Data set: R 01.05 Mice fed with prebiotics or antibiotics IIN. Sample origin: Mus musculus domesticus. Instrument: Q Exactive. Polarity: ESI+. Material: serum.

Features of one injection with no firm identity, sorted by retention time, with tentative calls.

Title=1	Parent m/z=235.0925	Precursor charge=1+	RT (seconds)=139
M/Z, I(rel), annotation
56.050, 0.944, C3H6N+
57.071, 0.168, C4H9+
68.958, 0.048, 
74.061, 0.059, C3H8NO+
86.061, 0.091, C4H8NO+
88.040, 0.072, C3H6NO2+
102.055, 1.000, C4H8NO2+
114.055, 0.059, C5H8NO2+
131.975, 0.047, 
132.066, 0.262, C5H10NO3+
160.060, 0.278, C6H10NO4+
179.107, 0.041, 
189.086, 0.097, 
217.083, 0.164, C8H13N2O5+
235.093, 0.406, C8H15N2O6+ precursor
Interpretation: [M+H]+ of C8H14N2O6; best candidate, uncertain: Ethylenediaminetriacetic acid, O=C(O)CNCCN(CC(=O)O)CC(=O)O.
Chance of each structure for C8H14N2O6 [M+H]+: Ethylenediaminetriacetic acid, O=C(O)CNCCN(CC(=O)O)CC(=O)O (70%); something else (30%)

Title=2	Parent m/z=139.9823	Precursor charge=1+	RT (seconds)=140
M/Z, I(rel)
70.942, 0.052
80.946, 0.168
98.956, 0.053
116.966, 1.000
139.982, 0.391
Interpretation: Likely inorganic or metal-containing ion.

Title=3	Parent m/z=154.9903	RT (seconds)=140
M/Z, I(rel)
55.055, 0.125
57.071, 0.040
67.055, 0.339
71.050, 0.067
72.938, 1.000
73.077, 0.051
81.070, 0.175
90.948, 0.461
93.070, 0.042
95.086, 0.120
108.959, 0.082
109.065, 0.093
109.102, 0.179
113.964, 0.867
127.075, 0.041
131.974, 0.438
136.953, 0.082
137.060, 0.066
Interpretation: Likely iron adduct ion: FeC4H7N2O+.

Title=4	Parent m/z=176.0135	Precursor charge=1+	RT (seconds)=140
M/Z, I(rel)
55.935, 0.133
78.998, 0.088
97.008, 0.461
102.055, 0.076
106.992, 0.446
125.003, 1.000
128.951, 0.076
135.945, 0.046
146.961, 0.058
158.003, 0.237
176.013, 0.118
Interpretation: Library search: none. No confident formula. Mass differences fit H2O to 158.003.

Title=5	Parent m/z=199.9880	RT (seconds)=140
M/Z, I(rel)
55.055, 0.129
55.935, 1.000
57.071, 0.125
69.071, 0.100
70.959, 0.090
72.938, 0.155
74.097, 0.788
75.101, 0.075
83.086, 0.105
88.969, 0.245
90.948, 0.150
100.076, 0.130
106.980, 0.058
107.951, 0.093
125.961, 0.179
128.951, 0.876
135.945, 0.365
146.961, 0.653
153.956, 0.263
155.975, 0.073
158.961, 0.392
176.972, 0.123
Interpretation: Likely inorganic or metal-containing ion.

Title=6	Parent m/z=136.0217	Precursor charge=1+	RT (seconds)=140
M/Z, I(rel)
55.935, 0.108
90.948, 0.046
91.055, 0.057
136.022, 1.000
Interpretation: Likely inorganic or metal-containing ion.

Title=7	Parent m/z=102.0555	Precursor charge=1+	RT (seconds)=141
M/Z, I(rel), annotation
56.050, 0.139, C3H6N+
56.966, 0.404, 
57.034, 0.207, C3H5O+
60.045, 0.122, C2H6NO+
74.061, 0.124, C3H8NO+
84.045, 0.094, C4H6NO+
85.029, 1.000, C4H5O2+
97.008, 0.072, 
102.055, 0.156, C4H8NO2+ precursor
Interpretation: Ion C4H8NO2+, likely [M+H]+ of C4H7NO2; structure open.
Chance of each structure for C4H7NO2 [M+H]+: Acetoacetamide, CC(=O)CC(N)=O (27%); something else (73%)

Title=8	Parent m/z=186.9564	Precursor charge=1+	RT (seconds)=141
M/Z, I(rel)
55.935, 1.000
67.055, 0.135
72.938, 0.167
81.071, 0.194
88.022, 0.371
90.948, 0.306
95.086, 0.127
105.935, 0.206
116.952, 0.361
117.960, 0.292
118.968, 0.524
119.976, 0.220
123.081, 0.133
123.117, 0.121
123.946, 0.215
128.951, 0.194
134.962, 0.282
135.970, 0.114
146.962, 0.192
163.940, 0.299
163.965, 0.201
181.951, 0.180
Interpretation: Likely inorganic or metal-containing ion.

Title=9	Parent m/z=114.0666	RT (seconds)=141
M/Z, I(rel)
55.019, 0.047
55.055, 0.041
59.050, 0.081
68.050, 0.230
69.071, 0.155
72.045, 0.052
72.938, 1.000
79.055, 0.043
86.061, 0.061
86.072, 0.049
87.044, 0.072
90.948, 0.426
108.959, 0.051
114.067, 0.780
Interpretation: Tentative composition C4H8N3O+.

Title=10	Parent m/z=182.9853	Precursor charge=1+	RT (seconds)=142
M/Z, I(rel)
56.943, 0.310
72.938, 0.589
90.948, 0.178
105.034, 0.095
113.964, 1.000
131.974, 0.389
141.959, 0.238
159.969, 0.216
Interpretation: Likely inorganic or metal-containing ion.

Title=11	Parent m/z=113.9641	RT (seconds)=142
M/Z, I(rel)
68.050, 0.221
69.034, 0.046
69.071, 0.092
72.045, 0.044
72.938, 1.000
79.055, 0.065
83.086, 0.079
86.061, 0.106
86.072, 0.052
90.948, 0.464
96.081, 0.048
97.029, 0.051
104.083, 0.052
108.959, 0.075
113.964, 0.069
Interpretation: Likely iron adduct ion: FeC2H4NO+.

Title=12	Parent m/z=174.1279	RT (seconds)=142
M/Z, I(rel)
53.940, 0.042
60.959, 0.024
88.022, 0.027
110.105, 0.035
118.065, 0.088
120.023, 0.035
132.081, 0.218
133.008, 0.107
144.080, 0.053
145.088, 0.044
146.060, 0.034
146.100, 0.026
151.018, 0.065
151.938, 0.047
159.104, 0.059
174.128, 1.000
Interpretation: The ion is C12H16N+. This scan alone may not settle the call.

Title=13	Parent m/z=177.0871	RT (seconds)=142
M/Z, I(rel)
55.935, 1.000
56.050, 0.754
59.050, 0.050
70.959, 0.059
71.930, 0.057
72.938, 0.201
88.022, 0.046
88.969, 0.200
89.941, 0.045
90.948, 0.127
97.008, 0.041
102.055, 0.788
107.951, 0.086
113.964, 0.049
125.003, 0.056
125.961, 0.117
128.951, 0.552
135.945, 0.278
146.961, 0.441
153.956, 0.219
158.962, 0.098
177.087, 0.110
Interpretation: The ion is C6H13N2O4+. Some main peaks are unassigned, so the spectrum may be mixed.

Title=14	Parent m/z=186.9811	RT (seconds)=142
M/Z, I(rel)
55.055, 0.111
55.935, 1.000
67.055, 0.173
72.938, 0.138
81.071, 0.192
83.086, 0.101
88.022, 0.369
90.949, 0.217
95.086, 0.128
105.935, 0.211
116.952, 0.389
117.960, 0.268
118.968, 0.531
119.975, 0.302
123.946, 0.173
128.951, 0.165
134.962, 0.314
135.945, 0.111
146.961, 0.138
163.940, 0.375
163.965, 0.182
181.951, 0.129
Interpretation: Likely inorganic or metal-containing ion.

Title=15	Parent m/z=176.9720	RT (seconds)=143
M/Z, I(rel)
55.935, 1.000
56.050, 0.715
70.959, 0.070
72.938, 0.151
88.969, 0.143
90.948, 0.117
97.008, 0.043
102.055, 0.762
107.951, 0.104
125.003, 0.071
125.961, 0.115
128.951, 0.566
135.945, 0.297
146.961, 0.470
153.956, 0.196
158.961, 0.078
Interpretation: Likely iron adduct ion: FeC3H7NO4+. This scan alone may not settle the call.

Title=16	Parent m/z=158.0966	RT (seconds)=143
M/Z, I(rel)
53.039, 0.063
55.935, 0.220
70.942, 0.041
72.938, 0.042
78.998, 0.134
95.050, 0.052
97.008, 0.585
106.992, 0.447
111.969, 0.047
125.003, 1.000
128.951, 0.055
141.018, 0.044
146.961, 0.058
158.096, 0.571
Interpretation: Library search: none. No confident formula.

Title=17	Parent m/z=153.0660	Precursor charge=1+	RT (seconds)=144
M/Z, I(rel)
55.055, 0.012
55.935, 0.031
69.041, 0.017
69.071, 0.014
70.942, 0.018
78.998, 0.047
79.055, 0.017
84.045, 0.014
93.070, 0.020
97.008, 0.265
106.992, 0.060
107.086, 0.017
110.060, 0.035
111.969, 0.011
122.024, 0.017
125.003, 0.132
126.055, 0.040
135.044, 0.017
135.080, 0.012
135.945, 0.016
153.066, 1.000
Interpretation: The ion is C7H9N2O2+.

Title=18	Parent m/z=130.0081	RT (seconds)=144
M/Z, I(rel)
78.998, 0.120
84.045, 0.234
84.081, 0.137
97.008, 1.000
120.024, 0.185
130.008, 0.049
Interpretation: Likely aluminium adduct ion: AlC3H5NO3+.

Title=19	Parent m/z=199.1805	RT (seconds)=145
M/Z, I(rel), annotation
55.055, 0.125, C4H7+
55.935, 0.253, 
57.071, 0.049, C4H9+
67.055, 0.053, C5H7+
69.071, 0.096, C5H9+
72.045, 0.085, C3H6NO+
74.097, 1.000, C4H12N+
81.070, 0.062, C6H9+
83.086, 0.116, C6H11+
88.969, 0.045, 
93.070, 0.064, C7H9+
97.008, 0.062, 
100.076, 0.225, C5H10NO+
106.992, 0.082, 
121.101, 0.052, C9H13+
125.003, 0.209, 
128.951, 0.194, 
135.945, 0.074, 
146.961, 0.135, 
158.003, 0.075, 
158.961, 0.059, 
199.180, 0.246, C11H23N2O+ precursor
Interpretation: Tentative composition C11H23N2O+.
Chance of each structure for C11H22N2O [M+H]+: 3-cyclohexyl-1,1-diethylurea, CCN(CC)C(=O)NC1CCCCC1 (35%); something else (65%)

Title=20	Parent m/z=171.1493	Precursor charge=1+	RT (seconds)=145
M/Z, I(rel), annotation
55.055, 0.333, C4H7+
57.034, 0.044, C3H5O+
57.071, 0.041, C4H9+
67.055, 0.047, C5H7+
69.071, 0.113, C5H9+
71.050, 0.050, C4H7O+
72.045, 1.000, C3H6NO+
79.055, 0.064, C6H7+
83.086, 0.261, C6H11+
89.071, 0.886, C3H9N2O+
89.940, 0.062, 
93.037, 0.041, 
97.008, 0.133, 
107.086, 0.071, C8H11+
107.951, 0.058, 
111.044, 0.042, 
120.024, 0.054, 
130.008, 0.081, 
130.967, 0.084, 
148.018, 0.115, 
148.977, 0.161, 
171.149, 0.989, C9H19N2O+ precursor
Interpretation: Ion C9H19N2O+, likely [M+H]+ of C9H18N2O; structure open.
Chance of each structure for C9H18N2O [M+H]+: 3-Cyclohexyl-1,1-dimethylurea, CN(C)C(=O)NC1CCCCC1 (37%); something else (63%)

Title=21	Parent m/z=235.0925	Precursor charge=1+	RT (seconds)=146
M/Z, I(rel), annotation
56.050, 0.786, C3H6N+
57.071, 0.170, C4H9+
74.061, 0.044, C3H8NO+
102.055, 1.000, C4H8NO2+
114.055, 0.047, C5H8NO2+
132.066, 0.193, C5H10NO3+
160.060, 0.227, C6H10NO4+
179.107, 0.057, 
189.087, 0.105, 
217.082, 0.113, C8H13N2O5+
235.093, 0.272, C8H15N2O6+ precursor
Interpretation: [M+H]+ of C8H14N2O6; best candidate, uncertain: Ethylenediaminetriacetic acid, O=C(O)CNCCN(CC(=O)O)CC(=O)O.
Chance of each structure for C8H14N2O6 [M+H]+: Ethylenediaminetriacetic acid, O=C(O)CNCCN(CC(=O)O)CC(=O)O (69%); something else (31%)

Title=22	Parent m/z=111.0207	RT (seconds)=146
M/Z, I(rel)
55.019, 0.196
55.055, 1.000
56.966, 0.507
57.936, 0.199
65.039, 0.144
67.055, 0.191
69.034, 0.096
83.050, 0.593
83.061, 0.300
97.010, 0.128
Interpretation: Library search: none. No confident formula.
